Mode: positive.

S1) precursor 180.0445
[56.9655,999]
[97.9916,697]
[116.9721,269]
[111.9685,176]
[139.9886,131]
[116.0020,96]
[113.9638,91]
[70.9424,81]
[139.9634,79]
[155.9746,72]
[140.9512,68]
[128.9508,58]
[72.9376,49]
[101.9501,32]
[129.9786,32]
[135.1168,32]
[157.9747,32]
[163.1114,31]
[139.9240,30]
Probably not a sample metabolite as such: calcium adduct ion, CaC6H10N3O+. Confidence 0.52. It comes off at 684 s.

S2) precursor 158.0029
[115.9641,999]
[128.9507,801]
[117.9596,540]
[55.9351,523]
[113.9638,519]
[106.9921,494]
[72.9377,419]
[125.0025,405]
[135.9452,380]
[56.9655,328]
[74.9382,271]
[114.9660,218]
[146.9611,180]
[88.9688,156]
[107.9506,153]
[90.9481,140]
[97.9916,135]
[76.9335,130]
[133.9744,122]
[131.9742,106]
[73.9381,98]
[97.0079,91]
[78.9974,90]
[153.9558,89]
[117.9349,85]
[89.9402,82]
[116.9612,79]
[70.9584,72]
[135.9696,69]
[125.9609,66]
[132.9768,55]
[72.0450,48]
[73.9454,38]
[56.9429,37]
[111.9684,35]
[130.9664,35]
Reads as inorganic or metal-containing ion. Confidence 0.80. It comes off at 684 s.

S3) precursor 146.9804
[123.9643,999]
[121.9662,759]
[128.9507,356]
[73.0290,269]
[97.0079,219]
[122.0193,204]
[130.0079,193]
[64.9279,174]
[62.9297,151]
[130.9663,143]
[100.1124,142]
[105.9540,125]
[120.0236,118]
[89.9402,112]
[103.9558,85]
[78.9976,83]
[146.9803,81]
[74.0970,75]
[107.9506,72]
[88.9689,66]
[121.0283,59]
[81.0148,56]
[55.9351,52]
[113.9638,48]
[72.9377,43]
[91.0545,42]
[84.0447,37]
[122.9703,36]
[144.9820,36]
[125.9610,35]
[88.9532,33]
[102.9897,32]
No formula scored well. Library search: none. It comes off at 686 s.

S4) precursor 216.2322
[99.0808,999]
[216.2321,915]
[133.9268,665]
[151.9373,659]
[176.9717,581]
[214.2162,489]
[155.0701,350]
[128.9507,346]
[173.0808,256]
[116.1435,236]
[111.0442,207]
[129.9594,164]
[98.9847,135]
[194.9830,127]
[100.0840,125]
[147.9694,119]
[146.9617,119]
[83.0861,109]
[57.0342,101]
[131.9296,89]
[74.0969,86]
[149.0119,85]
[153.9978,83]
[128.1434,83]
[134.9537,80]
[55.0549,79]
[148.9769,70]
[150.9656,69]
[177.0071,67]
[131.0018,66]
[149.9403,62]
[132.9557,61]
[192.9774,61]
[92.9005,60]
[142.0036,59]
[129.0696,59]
Best ion formula, uncertain: C13H30NO+. The call may need more than this one scan. Much of the strong signal is not assigned to this ion. It comes off at 686 s.

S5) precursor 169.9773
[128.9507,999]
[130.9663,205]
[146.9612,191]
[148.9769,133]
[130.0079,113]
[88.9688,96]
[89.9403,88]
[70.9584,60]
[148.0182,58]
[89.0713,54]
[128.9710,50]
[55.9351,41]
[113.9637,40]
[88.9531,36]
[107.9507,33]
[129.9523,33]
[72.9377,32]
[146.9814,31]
Reads as inorganic or metal-containing ion. Confidence 0.80. It comes off at 687 s.

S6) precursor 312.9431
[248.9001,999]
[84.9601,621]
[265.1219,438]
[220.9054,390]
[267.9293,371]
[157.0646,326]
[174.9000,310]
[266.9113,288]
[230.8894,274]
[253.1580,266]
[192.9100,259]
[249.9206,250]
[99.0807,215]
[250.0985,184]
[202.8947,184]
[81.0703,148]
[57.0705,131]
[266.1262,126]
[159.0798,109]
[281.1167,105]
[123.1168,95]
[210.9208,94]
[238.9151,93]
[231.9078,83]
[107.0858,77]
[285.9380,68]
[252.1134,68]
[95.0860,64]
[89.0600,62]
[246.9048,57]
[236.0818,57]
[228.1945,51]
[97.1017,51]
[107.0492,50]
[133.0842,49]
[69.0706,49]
Fragments with one fitting formula: 107.0858 C8H11+, 107.0492 C7H7O+, 99.0807 C6H11O+, 97.1017 C7H13+, 95.0860 C7H11+, 89.0600 C4H9O2+, 81.0703 C6H9+. No formula scored well. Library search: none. It comes off at 687 s.

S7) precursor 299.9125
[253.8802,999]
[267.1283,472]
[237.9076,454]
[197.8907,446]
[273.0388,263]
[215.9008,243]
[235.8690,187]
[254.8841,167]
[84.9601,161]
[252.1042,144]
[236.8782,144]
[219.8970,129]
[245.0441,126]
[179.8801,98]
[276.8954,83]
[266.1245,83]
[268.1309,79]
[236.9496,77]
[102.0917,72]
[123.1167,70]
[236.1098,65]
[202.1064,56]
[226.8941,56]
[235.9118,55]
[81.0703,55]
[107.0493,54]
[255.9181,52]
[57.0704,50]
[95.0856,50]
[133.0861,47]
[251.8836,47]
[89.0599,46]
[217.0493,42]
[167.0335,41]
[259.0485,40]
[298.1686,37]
Reads as inorganic or metal-containing ion. Confidence 0.80. It comes off at 688 s.

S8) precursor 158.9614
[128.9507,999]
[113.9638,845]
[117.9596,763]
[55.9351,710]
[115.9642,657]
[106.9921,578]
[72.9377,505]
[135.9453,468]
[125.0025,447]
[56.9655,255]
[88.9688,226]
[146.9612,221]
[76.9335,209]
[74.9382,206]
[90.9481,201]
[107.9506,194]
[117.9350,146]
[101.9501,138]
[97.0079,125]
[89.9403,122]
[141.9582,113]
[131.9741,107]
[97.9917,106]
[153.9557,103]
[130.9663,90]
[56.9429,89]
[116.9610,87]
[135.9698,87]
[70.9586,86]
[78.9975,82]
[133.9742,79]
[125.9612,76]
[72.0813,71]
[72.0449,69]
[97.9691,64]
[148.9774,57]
Reads as inorganic or metal-containing ion. Confidence 0.80. It comes off at 690 s.

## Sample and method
Organism or sample type: Nelumbo nucifera
Acquired on: Q Exactive
Study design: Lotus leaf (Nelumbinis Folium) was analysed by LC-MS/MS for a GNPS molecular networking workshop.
Material: leaf
Method: Q Exactive
Title: Workshop molecular network
Tags: Lotus leaf (Nelumbinis Folium), GNPS
Repository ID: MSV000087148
